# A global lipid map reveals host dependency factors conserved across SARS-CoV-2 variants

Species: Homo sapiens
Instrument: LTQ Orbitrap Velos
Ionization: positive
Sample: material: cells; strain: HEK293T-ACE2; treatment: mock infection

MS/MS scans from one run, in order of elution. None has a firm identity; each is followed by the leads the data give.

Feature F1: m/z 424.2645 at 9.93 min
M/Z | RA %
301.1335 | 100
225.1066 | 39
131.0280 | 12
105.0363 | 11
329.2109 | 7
Composition C30H34NO+; not identified further. A better scan would help confirm this. Much of the strong signal is not assigned to this ion.

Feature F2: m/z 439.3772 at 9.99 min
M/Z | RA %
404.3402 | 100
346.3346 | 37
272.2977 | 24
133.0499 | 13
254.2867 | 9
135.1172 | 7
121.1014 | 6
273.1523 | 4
Neutral losses: H2O + NH3 to 404.3402. By mass alone: 135.1172 C10H15+, 133.0499 C5H9O4+, 121.1014 C9H13+.

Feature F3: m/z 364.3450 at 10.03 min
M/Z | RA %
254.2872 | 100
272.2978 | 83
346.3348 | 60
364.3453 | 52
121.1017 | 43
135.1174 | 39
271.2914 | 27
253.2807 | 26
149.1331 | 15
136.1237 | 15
Neutral losses: H2O to 346.3348. By mass alone: 149.1331 C11H17+, 135.1174 C10H15+, 121.1017 C9H13+.

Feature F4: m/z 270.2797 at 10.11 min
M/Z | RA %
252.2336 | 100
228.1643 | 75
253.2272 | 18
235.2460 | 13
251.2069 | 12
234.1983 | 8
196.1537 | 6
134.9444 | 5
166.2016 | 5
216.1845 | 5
Best ion formula, uncertain: C17H36NO+. Much of the strong signal is not assigned to this ion.

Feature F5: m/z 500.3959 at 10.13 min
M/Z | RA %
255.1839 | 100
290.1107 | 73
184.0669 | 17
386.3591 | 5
Best ion formula, uncertain: C28H54NO6+. A better scan would help confirm this.

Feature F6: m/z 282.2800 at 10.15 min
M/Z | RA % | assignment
282.2800 | 100 | C18H36NO+ (precursor)
265.2535 | 18 | C18H33O+ loss of NH3
247.2429 | 17 | C18H31+ loss of H2O + NH3
97.1013 | 5 | C7H13+
114.0916 | 4 | C6H12NO+
111.1170 | 4 | C8H15+
135.1171 | 3 | C10H15+
128.1072 | 3 | C7H14NO+
149.1330 | 3 | C11H17+
212.2016 | 3 | C13H26NO+ loss of C5H10
A weak lead: FA 18:1 amide, C18H35NO, [M+H]+.

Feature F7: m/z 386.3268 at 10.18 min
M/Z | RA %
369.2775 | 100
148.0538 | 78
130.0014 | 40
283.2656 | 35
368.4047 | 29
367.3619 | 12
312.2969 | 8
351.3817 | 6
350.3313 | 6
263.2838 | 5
Composition C22H44NO4+; not identified further. A better scan would help confirm this. Much of the strong signal is not assigned to this ion.

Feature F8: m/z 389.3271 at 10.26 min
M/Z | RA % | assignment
283.2644 | 100 | C18H35O2+
125.0252 | 6 | 
326.2640 | 6 | 
326.7132 | 6 | 
172.1179 | 6 | 
243.9881 | 5 | 
324.3711 | 5 | 
349.9637 | 5 | 
333.7659 | 5 | 
245.7578 | 5 | 
C22H45O5+; most likely C22H44O5 as [M+H]+. No structure assigned.
Possible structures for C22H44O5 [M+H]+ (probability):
- 47% 2-[2-(2-hydroxyethoxy)ethoxy]ethyl hexadecanoate, CCCCCCCCCCCCCCCC(=O)OCCOCCOCCO
- 53% not listed

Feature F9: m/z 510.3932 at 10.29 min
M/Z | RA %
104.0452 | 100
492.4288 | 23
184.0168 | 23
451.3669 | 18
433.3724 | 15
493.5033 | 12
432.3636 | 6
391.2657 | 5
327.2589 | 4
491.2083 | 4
Best ion formula, uncertain: C26H57NO6P+. Much of the strong signal is not assigned to this ion.

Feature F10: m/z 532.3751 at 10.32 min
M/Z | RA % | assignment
473.3019 | 100 | C23H47NaO6P+ loss of C3H9N
104.1073 | 38 | C5H14NO+
532.3757 | 12 | C26H56NNaO6P+ (precursor)
Probably PC O-18:0, C26H56NO6P, as [M+Na]+.

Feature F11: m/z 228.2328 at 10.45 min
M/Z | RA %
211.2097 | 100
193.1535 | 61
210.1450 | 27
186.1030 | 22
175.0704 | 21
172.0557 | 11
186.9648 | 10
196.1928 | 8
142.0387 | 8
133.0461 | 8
Best ion formula, uncertain: C14H30NO+. Much of the strong signal is not assigned to this ion.

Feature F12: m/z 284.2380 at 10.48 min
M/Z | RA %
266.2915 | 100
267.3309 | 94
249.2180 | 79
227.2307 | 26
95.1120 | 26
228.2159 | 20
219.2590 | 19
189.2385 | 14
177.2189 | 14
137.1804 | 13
Best ion formula, uncertain: C20H30N+. A better scan would help confirm this. Much of the strong signal is not assigned to this ion.

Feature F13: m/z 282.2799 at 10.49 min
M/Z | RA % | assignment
282.2803 | 100 | C18H36NO+ (precursor)
265.2537 | 17 | C18H33O+ loss of NH3
247.2431 | 15 | C18H31+ loss of H2O + NH3
97.1014 | 5 | C7H13+
111.1173 | 4 | C8H15+
135.1173 | 4 | C10H15+
128.1077 | 3 | C7H14NO+
114.0917 | 3 | C6H12NO+
149.1329 | 3 | C11H17+
95.0858 | 3 | C7H11+
A weak lead: FA 18:1 amide, C18H35NO, [M+H]+.

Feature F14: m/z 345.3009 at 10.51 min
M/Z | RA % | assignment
283.2643 | 100 | C18H35O2+ loss of C2H6O2
309.2794 | 17 | C20H37O2+ loss of 2 H2O
[M+H]+ of C20H40O4; probably 2-(2-hydroxyethoxy)ethyl hexadecanoate, CCCCCCCCCCCCCCCC(=O)OCCOCCO or a near isomer. Likely class: Fatty Acyls.
Possible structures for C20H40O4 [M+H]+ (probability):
- 74% 2-(2-hydroxyethoxy)ethyl hexadecanoate, CCCCCCCCCCCCCCCC(=O)OCCOCCO
- 26% not listed

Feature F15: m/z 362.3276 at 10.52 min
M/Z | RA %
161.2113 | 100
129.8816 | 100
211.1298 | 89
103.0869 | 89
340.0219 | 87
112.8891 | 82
Best ion formula, uncertain: C20H44NO4+. A better scan would help confirm this.
